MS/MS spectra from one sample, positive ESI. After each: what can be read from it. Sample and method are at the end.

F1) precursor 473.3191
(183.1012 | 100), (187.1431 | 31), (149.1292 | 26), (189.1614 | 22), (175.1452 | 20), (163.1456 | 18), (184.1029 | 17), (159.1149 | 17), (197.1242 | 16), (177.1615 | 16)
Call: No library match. No confident formula. Retention 6.1 min.

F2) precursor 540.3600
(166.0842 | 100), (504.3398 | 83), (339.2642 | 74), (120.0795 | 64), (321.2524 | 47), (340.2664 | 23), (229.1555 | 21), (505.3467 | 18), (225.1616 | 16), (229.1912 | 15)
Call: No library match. No confident formula. Precursor loses 2 H2O to 504.3398. Retention 6.2 min.

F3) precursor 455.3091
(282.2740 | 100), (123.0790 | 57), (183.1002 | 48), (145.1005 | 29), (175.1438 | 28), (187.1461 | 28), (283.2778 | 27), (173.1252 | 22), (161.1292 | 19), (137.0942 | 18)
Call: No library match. No confident formula. Retention 6.3 min.

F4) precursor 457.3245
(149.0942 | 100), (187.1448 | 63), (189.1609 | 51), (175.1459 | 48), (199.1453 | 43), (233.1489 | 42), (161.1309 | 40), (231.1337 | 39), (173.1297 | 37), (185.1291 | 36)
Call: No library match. No confident formula. Retention 6.4 min.

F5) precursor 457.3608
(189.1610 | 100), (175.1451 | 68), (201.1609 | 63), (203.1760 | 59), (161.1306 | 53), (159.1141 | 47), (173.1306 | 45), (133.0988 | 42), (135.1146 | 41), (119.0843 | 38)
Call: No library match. No confident formula. Retention 6.5 min.

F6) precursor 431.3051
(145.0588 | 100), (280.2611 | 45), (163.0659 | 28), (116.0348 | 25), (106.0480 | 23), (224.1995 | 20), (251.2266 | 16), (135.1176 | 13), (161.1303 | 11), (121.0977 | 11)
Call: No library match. No confident formula. Fragments with one fitting formula: 135.1176 C10H15+, 116.0348 C4H6NO3+. Retention 6.5 min.

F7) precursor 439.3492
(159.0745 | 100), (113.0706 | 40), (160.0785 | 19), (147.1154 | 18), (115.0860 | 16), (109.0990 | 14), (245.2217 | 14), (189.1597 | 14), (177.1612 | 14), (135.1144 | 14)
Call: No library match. No confident formula. Fragments with one fitting formula: 115.0860 C5H11N2O+. Retention 6.5 min.

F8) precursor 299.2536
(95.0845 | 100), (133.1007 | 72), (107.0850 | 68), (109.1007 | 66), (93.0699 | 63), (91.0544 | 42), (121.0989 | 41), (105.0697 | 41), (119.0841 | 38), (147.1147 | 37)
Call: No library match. No confident formula. Fragments with one fitting formula: 93.0699 C7H9+, 91.0544 C7H7+. Often a marker: 91.0544 (benzyl or tropylium); isomers are possible. Retention 6.6 min.

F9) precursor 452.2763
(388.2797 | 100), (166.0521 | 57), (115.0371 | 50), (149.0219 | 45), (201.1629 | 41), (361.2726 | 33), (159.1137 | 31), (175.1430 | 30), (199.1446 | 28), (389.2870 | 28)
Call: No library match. No confident formula. Retention 6.7 min.

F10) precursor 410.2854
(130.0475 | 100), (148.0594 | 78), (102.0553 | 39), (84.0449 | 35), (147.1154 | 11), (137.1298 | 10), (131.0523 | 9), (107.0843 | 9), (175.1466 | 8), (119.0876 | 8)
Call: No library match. No confident formula. Fragments with one fitting formula: 102.0553 C4H8NO2+, 84.0449 C4H6NO+. Often a marker: 84.0449 (glutamate or glutamine fragment); isomers are possible. Retention 6.9 min.

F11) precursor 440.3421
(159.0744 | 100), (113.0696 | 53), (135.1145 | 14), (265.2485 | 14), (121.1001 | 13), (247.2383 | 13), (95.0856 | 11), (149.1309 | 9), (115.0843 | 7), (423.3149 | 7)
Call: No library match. No confident formula. Fragments with one fitting formula: 95.0856 C7H11+. Retention 6.9 min.

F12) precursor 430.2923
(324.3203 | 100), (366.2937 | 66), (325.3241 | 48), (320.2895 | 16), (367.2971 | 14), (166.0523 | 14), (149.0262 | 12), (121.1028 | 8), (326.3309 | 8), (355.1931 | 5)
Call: Ion formula probably C26H40NO4+. This scan alone may not settle the call. Some main peaks are unassigned, so the spectrum may be mixed. Retention 7.1 min.

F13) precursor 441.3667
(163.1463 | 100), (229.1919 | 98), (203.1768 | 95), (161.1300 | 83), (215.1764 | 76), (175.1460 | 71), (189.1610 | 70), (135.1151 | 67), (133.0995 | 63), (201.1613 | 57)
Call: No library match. No confident formula. Retention 7.3 min.

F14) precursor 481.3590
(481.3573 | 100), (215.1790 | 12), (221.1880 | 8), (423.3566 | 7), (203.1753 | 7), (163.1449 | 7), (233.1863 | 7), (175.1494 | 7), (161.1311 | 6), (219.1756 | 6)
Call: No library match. No confident formula. Retention 7.3 min.

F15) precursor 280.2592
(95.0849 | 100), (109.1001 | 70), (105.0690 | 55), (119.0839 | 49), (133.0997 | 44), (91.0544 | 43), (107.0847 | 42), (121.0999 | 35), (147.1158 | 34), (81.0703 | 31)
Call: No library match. No confident formula. Retention 7.4 min.

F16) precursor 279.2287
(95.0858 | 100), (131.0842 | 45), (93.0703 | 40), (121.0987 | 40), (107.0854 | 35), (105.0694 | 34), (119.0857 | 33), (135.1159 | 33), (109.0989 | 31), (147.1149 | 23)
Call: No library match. No confident formula. Retention 7.6 min.

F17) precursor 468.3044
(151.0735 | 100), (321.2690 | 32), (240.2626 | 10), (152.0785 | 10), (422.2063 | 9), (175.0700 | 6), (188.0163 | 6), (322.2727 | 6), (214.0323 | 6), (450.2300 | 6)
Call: Ion formula probably C27H43NNaO4+. This ion alone may not settle the call. Retention 7.6 min.
Peak formulas, by exact mass: 151.0735 = C7H12NaO2+

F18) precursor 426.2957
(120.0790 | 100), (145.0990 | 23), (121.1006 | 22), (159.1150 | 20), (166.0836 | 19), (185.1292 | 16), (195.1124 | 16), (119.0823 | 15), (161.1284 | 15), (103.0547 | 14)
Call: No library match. Ranked ion formulas (unconfirmed): C22H40N3O5+, score 0.27. Fragments with one fitting formula: 103.0547 C8H7+. Retention 7.7 min.

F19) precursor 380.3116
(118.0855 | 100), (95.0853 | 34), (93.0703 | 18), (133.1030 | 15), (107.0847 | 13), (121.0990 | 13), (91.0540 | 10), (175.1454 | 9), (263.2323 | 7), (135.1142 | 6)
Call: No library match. No confident formula. Fragments with one fitting formula: 118.0855 C5H12NO2+, 95.0853 C7H11+, 93.0703 C7H9+. Retention 7.7 min.

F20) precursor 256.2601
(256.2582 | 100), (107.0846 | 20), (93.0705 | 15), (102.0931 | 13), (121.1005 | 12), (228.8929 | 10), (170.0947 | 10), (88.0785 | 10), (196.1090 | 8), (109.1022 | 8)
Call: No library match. No confident formula. Retention 7.7 min.

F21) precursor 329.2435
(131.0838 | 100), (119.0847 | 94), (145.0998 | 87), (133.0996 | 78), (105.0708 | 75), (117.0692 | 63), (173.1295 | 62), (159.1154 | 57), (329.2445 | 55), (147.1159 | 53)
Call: Ion formula probably C20H34NaO2+. This scan alone may not settle the call. Retention 7.8 min.
Peak formulas, by exact mass: 329.2445 = C20H34NaO2+ precursor; 119.0847 = C9H11+; 117.0692 = C9H9+; 105.0708 = C8H9+

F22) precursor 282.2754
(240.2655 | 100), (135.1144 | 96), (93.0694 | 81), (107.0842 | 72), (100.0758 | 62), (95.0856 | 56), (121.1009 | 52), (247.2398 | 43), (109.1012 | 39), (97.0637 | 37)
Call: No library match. No confident formula. Precursor loses H2O + NH3 to 247.2398, C2H2O to 240.2655. Retention 7.9 min.

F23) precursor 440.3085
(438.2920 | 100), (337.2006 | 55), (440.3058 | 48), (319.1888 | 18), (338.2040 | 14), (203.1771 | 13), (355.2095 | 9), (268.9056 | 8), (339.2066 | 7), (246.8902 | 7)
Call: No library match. No confident formula. Retention 7.9 min.

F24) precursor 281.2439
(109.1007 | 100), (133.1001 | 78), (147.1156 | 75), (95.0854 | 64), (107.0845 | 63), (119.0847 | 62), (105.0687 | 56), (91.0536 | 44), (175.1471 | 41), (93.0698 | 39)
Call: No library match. No confident formula. Retention 7.9 min.

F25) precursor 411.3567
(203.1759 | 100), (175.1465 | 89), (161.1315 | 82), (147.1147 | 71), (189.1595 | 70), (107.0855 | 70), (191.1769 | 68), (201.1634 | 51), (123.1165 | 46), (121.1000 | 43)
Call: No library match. No confident formula. Fragments with one fitting formula: 107.0855 C8H11+. Retention 8.1 min.

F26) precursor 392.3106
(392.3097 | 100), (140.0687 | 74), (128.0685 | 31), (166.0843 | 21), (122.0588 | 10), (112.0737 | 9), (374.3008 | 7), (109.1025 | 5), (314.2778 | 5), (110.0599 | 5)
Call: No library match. No confident formula. Fragments with one fitting formula: 109.1025 C8H13+. Retention 8.1 min.

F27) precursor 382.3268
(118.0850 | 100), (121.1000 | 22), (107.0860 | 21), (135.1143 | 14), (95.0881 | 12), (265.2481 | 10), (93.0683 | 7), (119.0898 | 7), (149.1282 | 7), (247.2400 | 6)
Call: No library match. No confident formula. Fragments with one fitting formula: 149.1282 C6H17N2O2+, 107.0860 C8H11+. Retention 8.1 min.

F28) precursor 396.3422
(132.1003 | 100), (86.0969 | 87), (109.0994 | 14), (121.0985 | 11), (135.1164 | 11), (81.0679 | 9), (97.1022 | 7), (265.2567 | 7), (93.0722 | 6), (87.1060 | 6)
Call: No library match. No confident formula. Fragments with one fitting formula: 97.1022 C7H13+, 86.0969 C5H12N+. Often a marker: 86.0969 (leucine or isoleucine immonium); isomers are possible. Retention 8.3 min.

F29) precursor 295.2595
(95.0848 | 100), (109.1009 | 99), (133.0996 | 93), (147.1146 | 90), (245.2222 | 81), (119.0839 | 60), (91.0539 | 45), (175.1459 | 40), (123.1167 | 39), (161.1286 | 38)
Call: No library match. No confident formula. Retention 8.8 min.

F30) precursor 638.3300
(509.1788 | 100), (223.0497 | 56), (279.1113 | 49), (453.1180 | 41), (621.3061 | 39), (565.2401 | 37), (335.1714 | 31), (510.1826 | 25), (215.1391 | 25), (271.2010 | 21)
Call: Composition C33H54NO7P2+; not identified further. Retention 9.1 min.

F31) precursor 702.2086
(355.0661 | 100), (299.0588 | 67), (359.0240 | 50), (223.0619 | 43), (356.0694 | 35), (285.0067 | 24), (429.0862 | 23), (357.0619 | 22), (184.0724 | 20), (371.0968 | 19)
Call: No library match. Ranked ion formulas (unconfirmed): C26H40NO21+, score 0.14. Retention 9.3 min.

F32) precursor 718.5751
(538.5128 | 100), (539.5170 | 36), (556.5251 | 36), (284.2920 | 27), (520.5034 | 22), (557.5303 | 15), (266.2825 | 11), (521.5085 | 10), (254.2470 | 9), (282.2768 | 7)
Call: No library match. No confident formula. Precursor loses C6H10O5 to 556.5251, C6H12O6 to 538.5128. Retention 9.3 min.

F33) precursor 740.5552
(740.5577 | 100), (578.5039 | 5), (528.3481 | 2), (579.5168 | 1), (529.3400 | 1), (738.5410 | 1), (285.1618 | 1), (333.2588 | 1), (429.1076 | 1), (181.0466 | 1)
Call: A weak lead: PC O-34:4, C42H78NO7P, [M+H]+. This scan alone may not settle the call. Retention 9.3 min.
Peak formulas, by exact mass: 740.5577 = C42H79NO7P+ precursor; 528.3481 = C28H51NO6P+; 285.1618 = C15H26O3P+

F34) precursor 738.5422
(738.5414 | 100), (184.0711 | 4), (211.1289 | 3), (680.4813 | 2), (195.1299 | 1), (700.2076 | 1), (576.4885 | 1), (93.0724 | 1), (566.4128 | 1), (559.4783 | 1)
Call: Ion formula probably C42H77NO7P+. Retention 9.5 min.

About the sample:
Sample origin: Mus musculus
Instrument: impact
Material: caecum tissue
Method: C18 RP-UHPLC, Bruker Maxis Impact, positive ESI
Extract: methanol-water (1:1)
Health: healthy
Data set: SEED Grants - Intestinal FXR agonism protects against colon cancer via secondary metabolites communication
